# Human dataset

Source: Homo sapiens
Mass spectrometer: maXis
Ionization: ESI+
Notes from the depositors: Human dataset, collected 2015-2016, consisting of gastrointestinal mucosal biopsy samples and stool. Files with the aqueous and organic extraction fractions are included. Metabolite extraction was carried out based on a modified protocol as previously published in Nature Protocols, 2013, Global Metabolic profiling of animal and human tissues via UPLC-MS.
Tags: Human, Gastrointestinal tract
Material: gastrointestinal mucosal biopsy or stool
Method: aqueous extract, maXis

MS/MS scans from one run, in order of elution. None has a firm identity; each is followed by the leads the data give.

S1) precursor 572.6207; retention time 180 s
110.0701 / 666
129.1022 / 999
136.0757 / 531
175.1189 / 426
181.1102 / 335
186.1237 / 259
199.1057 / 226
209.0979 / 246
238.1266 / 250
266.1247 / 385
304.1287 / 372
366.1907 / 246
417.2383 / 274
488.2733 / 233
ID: Fragments with one fitting formula: 136.0757 C8H10NO+. Possible markers: 136.0757 (tyrosine immonium).

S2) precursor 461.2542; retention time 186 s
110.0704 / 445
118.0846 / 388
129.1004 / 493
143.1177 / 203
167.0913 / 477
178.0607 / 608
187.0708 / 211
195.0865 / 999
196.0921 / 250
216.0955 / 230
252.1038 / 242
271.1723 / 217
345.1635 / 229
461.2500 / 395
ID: Fragments with one fitting formula: 118.0846 C5H12NO2+.

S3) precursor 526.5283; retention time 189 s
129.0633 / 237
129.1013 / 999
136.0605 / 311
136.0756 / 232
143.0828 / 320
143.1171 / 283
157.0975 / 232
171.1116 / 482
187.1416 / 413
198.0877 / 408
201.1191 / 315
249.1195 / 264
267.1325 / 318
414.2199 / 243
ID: Unassigned.
